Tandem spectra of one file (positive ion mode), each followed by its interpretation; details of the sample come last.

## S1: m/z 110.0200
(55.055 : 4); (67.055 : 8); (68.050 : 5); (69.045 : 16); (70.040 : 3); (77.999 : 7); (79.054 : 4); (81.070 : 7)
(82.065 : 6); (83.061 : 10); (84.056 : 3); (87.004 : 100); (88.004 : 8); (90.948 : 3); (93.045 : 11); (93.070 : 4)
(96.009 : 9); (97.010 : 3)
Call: Not annotated. Retention time: 550 s.

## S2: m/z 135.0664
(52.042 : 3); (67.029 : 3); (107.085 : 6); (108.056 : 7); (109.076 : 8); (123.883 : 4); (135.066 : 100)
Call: Ion C6H7N4+, likely [M+H]+ of C6H6N4; structure open. Retention time: 541 s.

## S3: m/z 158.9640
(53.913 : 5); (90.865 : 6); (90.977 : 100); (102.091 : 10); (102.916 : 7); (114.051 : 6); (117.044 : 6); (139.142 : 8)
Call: Likely inorganic or metal-containing ion. Retention time: 567 s.

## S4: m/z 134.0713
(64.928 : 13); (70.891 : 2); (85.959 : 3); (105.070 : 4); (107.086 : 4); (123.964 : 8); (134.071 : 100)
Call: Ion formula probably C7H8N3+. Retention time: 541 s.

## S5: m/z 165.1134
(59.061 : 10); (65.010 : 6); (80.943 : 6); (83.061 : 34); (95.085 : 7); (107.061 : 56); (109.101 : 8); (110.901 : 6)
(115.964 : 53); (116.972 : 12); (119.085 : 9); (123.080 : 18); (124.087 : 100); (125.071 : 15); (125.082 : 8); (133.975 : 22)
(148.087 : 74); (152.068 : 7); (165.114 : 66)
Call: Ion formula probably C8H13N4+. Retention time: 537 s.
Fragment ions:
165.114 = C8H13N4+ (precursor)
148.087 = C8H10N3+ (NH3 lost)
125.082 = C5H9N4+ (C3H4 lost)
124.087 = C6H10N3+ (C2H3N lost)
107.061 = C6H7N2+ (C2H6N2 lost)
83.061 = C4H7N2+ (C4H6N2 lost)
59.061 = C2H7N2+ (C6H6N2 lost)

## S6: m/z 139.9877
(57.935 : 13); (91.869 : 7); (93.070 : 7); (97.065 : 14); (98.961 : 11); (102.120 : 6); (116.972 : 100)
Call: Likely inorganic or metal-containing ion. Retention time: 571 s.

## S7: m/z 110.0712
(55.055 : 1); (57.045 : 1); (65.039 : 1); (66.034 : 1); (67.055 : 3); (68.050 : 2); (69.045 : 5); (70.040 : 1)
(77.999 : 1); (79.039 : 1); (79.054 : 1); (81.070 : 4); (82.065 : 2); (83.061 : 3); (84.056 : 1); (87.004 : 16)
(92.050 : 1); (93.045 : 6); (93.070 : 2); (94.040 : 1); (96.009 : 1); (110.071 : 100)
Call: Ion formula C5H8N3+; adduct and structure open. Retention time: 561 s.

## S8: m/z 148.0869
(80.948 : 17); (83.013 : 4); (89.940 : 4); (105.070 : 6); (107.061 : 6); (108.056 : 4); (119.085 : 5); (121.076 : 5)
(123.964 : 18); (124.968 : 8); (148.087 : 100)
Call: Ion formula C8H10N3+; adduct and structure open. A better scan would help confirm this. Retention time: 538 s.

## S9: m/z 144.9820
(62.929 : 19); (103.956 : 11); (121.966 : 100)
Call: Likely inorganic or metal-containing ion. Retention time: 706 s.

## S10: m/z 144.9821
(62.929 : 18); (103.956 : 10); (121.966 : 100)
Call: Likely inorganic or metal-containing ion. Retention time: 645 s.

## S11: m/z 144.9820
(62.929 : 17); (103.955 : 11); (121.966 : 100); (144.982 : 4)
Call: Likely inorganic or metal-containing ion. Retention time: 615 s.

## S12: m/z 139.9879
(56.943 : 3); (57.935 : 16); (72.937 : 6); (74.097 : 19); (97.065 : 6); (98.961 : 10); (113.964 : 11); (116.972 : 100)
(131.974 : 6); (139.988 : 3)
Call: Likely inorganic or metal-containing ion. Retention time: 541 s.

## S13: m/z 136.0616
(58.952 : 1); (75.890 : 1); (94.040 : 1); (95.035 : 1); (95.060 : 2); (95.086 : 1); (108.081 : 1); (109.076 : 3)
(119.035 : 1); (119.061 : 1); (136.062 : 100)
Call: Ion formula C5H6N5+; adduct and structure open. Retention time: 706 s.

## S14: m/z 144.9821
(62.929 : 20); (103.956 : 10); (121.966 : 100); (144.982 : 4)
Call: Likely inorganic or metal-containing ion. Retention time: 553 s.

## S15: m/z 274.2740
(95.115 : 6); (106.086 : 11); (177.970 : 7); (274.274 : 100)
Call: Ion formula C16H36NO2+; adduct and structure open. Retention time: 542 s.

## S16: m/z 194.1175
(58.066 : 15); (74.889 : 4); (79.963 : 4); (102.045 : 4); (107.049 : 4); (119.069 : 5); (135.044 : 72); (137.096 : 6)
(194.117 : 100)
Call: [M]+ of C11H16NO2; best candidate, uncertain: (4-carboxyphenyl)methyl-trimethylazanium, C[N+](C)(C)Cc1ccc(C(=O)O)cc1. Retention time: 546 s.
Structure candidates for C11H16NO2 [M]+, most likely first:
(4-carboxyphenyl)methyl-trimethylazanium, C[N+](C)(C)Cc1ccc(C(=O)O)cc1 0.56
(3-carboxyphenyl)methyl-trimethylazanium, C[N+](C)(C)Cc1cccc(C(=O)O)c1 0.06
other 0.38
Fragment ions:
194.117 = C11H16NO2+ (precursor)
137.096 = C9H13O+ (C2H3NO lost)
135.044 = C8H7O2+ (C3H9N lost)
107.049 = C7H7O+ (C4H9NO lost)
58.066 = C3H8N+ (C8H8O2 lost)

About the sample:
Organism: Rhinoceros
Instrument: Q Exactive
Preparation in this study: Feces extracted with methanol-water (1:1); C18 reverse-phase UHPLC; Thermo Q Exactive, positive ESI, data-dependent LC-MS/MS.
Setting: zoo
Method: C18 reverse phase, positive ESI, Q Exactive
Study: SD Zoo - Rhino fecal samples 2019
Keywords: Rhino, fecal
Accession: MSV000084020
